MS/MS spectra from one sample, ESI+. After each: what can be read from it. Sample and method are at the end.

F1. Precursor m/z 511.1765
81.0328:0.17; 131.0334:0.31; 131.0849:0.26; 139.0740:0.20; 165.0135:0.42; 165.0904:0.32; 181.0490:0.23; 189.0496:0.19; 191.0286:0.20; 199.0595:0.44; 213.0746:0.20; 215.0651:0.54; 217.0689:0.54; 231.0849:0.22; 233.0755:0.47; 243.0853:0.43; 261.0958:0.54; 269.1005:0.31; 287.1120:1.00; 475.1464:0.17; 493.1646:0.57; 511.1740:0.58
Neutral losses: H2O to 493.1646. Fragments with one fitting formula: 131.0849 C10H11+, 131.0334 C5H7O4+. No formula scored well. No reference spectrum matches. Retention 77 s.

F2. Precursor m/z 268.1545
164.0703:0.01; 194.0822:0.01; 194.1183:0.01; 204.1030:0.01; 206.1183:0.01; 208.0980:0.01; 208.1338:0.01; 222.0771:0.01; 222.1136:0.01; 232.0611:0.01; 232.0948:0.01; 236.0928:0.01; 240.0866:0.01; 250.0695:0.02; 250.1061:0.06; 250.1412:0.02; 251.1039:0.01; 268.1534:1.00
Composition C14H22NO4+; not identified further. This scan alone may not settle the call. Retention 80 s.

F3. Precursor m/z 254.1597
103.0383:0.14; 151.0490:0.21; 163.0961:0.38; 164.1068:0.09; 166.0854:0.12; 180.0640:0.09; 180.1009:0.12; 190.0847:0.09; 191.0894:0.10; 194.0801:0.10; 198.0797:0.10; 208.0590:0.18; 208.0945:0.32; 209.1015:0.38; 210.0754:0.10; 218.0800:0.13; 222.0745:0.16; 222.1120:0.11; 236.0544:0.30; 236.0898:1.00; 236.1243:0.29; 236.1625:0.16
Composition C10H24NO6+; not identified further. This scan alone may not settle the call. Retention 91 s.

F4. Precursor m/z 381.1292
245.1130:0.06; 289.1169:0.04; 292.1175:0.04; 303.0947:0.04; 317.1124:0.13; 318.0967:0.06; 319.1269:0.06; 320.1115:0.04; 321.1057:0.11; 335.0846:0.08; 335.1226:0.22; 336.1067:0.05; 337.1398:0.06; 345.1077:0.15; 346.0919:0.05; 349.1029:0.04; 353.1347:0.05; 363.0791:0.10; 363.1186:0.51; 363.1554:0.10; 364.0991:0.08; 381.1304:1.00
Likely metal adduct ion. (p = 0.64). Retention 96 s.

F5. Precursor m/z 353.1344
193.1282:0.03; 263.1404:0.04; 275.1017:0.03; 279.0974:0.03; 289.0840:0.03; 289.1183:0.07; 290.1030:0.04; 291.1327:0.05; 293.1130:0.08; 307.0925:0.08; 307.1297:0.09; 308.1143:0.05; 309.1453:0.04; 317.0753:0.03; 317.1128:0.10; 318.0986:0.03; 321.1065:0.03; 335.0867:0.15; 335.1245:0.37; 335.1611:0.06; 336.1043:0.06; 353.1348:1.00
Ion formula probably C16H21N2O7+. This scan alone may not settle the call. Retention 96 s.

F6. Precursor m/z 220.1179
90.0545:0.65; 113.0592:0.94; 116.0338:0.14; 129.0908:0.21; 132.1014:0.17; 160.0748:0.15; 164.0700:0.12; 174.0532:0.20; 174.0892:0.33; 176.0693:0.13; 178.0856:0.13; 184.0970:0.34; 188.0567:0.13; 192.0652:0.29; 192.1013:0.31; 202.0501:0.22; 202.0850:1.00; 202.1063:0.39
Composition C9H18NO5+; not identified further. Retention 97 s.

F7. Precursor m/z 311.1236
206.1163:0.02 <C12H16NO2+ loss of C2H3NO4>; 224.1270:0.05 <C12H18NO3+ loss of C2HNO3>; 247.1081:0.04; 248.0912:0.04 <C13H14NO4+ loss of CH5NO2>; 249.1210:0.05; 250.1059:0.02 <C13H16NO4+ loss of CH3NO2>; 251.1032:0.05; 265.0816:0.03 <C12H13N2O5+ loss of C2H6O>; 265.1183:0.11 <C13H17N2O4+ loss of CH2O2>; 266.0996:0.05; 267.1330:0.04 <C13H19N2O4+ loss of CO2>; 275.1041:0.04; 275.1373:0.02; 276.0847:0.03 <C14H14NO5+ loss of H2O + NH3>; 279.0945:0.05; 279.1340:0.02; 293.0773:0.07; 293.1121:0.30 <C14H17N2O5+ loss of H2O>; 293.1594:0.16; 294.0960:0.07 <C14H16NO6+ loss of NH3>; 294.1325:0.03; 311.1233:1.00 <C14H19N2O6+ (precursor)>
Tentatively NC(=O)CCC(NC(Cc1ccc(O)cc1)C(=O)O)C(=O)O or a related isomer (C14H18N2O6, [M+H]+). (p = 0.53). Retention 98 s.
Ranked candidates for C14H18N2O6 [M+H]+: 36% NC(=O)CCC(NC(Cc1ccc(O)cc1)C(=O)O)C(=O)O | 3% Glutamyltyrosine, NC(CCC(=O)NC(Cc1ccc(O)cc1)C(=O)O)C(=O)O | 61% not listed

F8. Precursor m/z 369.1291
275.1026:0.04; 289.1187:0.03; 291.0975:0.03; 305.1124:0.05 <C15H17N2O5+ loss of CH2O2 + H2O>; 306.0974:0.02; 307.1284:0.06 <C15H19N2O5+ loss of CH2O3>; 309.1084:0.04; 319.0920:0.11 <C15H15N2O6+ loss of CH6O2>; 323.1263:0.07; 333.1072:0.12 <C16H17N2O6+ loss of 2 H2O>; 334.0944:0.02; 337.1028:0.11 <C15H17N2O7+ loss of CH4O>; 351.0841:0.03; 351.1183:1.00 <C16H19N2O7+ loss of H2O>; 351.1526:0.06; 352.1007:0.03; 369.1294:0.92 <C16H21N2O8+ (precursor)>
C16H21N2O8+; most likely C16H20N2O8 as [M+H]+. No structure assigned. (p = 0.85). Retention 99 s.

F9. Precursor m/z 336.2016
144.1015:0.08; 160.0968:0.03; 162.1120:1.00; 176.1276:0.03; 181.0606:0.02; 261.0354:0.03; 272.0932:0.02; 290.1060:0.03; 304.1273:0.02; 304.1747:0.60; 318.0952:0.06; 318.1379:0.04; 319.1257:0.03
Neutral losses: CH4O to 304.1747. Ranked ion formulas (unconfirmed): C15H30NO7+ (52% of fragment height). If C15H30NO7+: peaks explained: 304.1747 C14H26NO6+, 162.1120 C7H16NO3+. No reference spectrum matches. Retention 101 s.

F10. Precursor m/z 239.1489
89.0592:1.00 <C4H9O2+ loss of C6H14O4>; 107.0697:0.08 <C4H11O3+ loss of C6H12O3>; 133.0854:0.66 <C6H13O3+ loss of C4H10O3>; 151.0959:0.07 <C6H15O4+ loss of C4H8O2>; 177.1116:0.07 <C8H17O4+ loss of C2H6O2>; 193.1336:0.03; 195.1230:0.04 <C8H19O5+ loss of C2H4O>; 211.1432:0.04; 221.0922:0.05; 221.1284:0.08
Likely pentaethylene glycol, OCCOCCOCCOCCOCCO (C10H22O6, [M+H]+). (p = 0.83). Retention 106 s.
Ranked candidates for C10H22O6 [M+H]+: 83% pentaethylene glycol, OCCOCCOCCOCCOCCO | 17% not listed

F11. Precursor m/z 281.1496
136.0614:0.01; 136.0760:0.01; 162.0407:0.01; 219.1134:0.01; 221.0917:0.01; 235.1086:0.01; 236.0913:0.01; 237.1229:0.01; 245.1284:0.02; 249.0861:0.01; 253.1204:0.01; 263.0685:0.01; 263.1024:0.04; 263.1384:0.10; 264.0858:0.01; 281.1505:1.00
Neutral losses: H2O to 263.1384, 2 H2O to 245.1284. Fragments with one fitting formula: 136.0614 C5H6N5+. No formula scored well. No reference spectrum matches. Retention 106 s.

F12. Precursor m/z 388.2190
84.0439:0.23 <C4H6NO+>; 86.0959:0.19 <C5H12N+>; 101.0705:0.13 <C4H9N2O+>; 128.0812:0.14 <C5H10N3O+>; 129.0654:0.52 <C5H9N2O2+>; 132.1015:0.28 <C6H14NO2+>; 146.0919:0.28 <C5H12N3O2+>; 195.0762:0.14 <C9H11N2O3+ loss of C7H19N3O3>; 197.1279:0.09 <C10H17N2O2+ loss of C6H13N3O4>; 211.1182:0.37 <C9H15N4O2+ loss of C7H15NO4>; 212.1025:0.44 <C9H14N3O3+ loss of C7H16N2O3>; 223.0714:0.10; 239.1133:0.63 <C10H15N4O3+ loss of C6H15NO3>; 240.0972:1.00 <C10H14N3O4+ loss of C6H16N2O2>; 242.1495:0.12 <C11H20N3O3+ loss of C5H10N2O3>; 243.1332:0.47 <C11H19N2O4+ loss of C5H11N3O2>; 257.1240:0.22 <C10H17N4O4+ loss of C6H13NO2>; 308.1593:0.16 <C15H22N3O4+ loss of CH8N2O2>; 353.1810:0.26 <C16H25N4O5+ loss of H2O + NH3>; 354.1647:0.17; 370.1467:0.07; 370.2074:0.85 <C16H28N5O5+ loss of H2O>
Tentatively Gln-Gln-Ile, CCC(C)C(NC(=O)C(CCC(N)=O)NC(=O)C(N)CCC(N)=O)C(=O)O or a related isomer (C16H29N5O6, [M+H]+). (p = 0.51). Retention 108 s.
Ranked candidates for C16H29N5O6 [M+H]+: 28% Gln-Gln-Leu, CC(C)CC(NC(=O)C(CCC(N)=O)NC(=O)C(N)CCC(N)=O)C(=O)O | 15% Gln-Gln-Ile, CCC(C)C(NC(=O)C(CCC(N)=O)NC(=O)C(N)CCC(N)=O)C(=O)O | 57% not listed

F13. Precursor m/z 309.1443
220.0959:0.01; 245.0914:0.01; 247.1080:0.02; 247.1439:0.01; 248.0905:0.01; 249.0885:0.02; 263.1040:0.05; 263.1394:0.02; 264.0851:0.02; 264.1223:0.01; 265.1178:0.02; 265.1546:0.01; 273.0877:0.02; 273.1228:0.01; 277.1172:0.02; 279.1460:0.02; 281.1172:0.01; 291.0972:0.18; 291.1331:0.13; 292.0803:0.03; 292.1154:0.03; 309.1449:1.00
Composition C15H21N2O5+; not identified further. Retention 112 s.

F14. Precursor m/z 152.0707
110.0596:0.16 <C6H8NO+ loss of C2H2O>; 124.0756:0.01; 134.0597:0.01 <C8H8NO+ loss of H2O>; 152.0706:1.00 <C8H10NO2+ (precursor)>
Likely Acetaminophen, CC(=O)Nc1ccc(O)cc1 (C8H9NO2, [M+H]+). (p = 0.89). Retention 113 s.
Ranked candidates for C8H9NO2 [M+H]+: 89% Acetaminophen, CC(=O)Nc1ccc(O)cc1 | 11% not listed

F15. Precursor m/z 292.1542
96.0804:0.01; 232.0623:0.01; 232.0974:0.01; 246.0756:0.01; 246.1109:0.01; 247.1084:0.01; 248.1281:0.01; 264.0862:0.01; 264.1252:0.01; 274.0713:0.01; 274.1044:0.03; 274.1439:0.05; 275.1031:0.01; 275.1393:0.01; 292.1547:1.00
Ion formula probably C16H22NO4+. Retention 119 s.

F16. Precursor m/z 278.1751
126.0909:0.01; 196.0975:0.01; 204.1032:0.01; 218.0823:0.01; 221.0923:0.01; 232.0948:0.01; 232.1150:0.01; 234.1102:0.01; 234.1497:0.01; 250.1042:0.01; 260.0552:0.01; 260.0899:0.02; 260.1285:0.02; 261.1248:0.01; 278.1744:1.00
Ion formula probably C16H24NO3+. The call may need more than this one scan. Retention 121 s.

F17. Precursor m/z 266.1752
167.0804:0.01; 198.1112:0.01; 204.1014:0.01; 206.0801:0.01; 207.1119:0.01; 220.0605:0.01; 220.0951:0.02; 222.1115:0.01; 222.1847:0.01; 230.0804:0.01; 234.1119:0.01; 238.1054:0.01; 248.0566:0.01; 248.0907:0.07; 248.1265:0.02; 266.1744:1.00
Ion formula probably C15H24NO3+. This scan alone may not settle the call. Retention 122 s.

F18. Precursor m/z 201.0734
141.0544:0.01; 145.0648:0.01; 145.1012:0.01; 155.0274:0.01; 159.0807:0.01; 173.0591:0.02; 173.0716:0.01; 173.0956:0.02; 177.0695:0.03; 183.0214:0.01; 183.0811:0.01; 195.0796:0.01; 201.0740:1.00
No formula scored well. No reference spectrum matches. Retention 122 s.

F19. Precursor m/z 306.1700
96.0804:0.03 <C6H10N+>; 130.0857:0.01 <C6H12NO2+ loss of C11H12O2>; 187.0961:0.02 <C9H15O4+ loss of C8H9N>; 246.0792:0.01; 256.1335:0.01; 260.0931:0.01; 261.1259:0.01; 274.1436:0.06 <C16H20NO3+ loss of CH4O>; 278.1039:0.01; 288.0895:0.01; 288.1208:0.02; 288.1629:0.01; 289.1196:0.01; 306.1700:1.00 <C17H24NO4+ (precursor)>
Ion formula probably C17H24NO4+. This scan alone may not settle the call. (p = 0.69). Retention 124 s.

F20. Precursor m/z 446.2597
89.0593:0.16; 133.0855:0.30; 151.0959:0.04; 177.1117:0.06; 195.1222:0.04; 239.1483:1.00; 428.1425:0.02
Ranked ion formulas (unconfirmed): C18H40NO11+ (85% of fragment height). If right, neutral C18H36O11, [M+NH4]+. If C18H40NO11+: fragments: 239.1483 C10H23O6+, 177.1117 C8H17O4+, 151.0959 C6H15O4+, 133.0855 C6H13O3+, 89.0593 C4H9O2+. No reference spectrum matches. Retention 125 s.

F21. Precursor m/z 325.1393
184.1079:0.01; 219.1482:0.01 <C13H19N2O+ loss of C2H2O5>; 235.1428:0.02 <C13H19N2O2+ loss of C2H2O4>; 247.1071:0.01 <C13H15N2O3+ loss of C2H6O3>; 261.1245:0.03; 262.1073:0.02 <C14H16NO4+ loss of CH5NO2>; 263.1388:0.02 <C14H19N2O3+ loss of CH2O3>; 265.0832:0.02; 265.1193:0.02; 275.1020:0.01 <C14H15N2O4+ loss of CH6O2>; 279.0978:0.03; 279.1331:0.11 <C14H19N2O4+ loss of CH2O2>; 280.1168:0.03 <C14H18NO5+ loss of CH3NO>; 281.1492:0.03 <C14H21N2O4+ loss of CO2>; 289.1176:0.04 <C15H17N2O4+ loss of 2 H2O>; 290.1028:0.02; 293.1123:0.05 <C14H17N2O5+ loss of CH4O>; 307.0920:0.06; 307.1280:0.21 <C15H19N2O5+ loss of H2O>; 307.1686:0.02; 308.1103:0.05; 325.1393:1.00 <C15H21N2O6+ (precursor)>
C15H21N2O6+; most likely C15H20N2O6 as [M+H]+. No structure assigned. (p = 0.80). Retention 126 s.

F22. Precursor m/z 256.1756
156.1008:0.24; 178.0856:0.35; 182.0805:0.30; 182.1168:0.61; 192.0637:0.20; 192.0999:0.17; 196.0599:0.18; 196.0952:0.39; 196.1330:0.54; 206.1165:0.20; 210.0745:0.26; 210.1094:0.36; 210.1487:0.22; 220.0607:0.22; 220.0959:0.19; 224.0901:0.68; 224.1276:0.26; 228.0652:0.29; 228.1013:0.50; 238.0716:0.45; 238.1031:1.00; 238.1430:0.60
Ion formula probably C10H26NO6+. Another ion of the same compound would help confirm this. Retention 131 s.

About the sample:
Source given for the study: environmental samples
MS platform: LTQ Orbitrap Elite
Preparation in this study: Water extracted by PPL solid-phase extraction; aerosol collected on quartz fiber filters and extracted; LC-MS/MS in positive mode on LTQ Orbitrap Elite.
This injection: setting: surf zone; material: seawater or river water; extract: PPL solid-phase extraction; method: LC-MS/MS positive mode, LTQ Orbitrap Elite; latitude and longitude as deposited: 32.54 N, 117.13 W; site: Border Field
Project: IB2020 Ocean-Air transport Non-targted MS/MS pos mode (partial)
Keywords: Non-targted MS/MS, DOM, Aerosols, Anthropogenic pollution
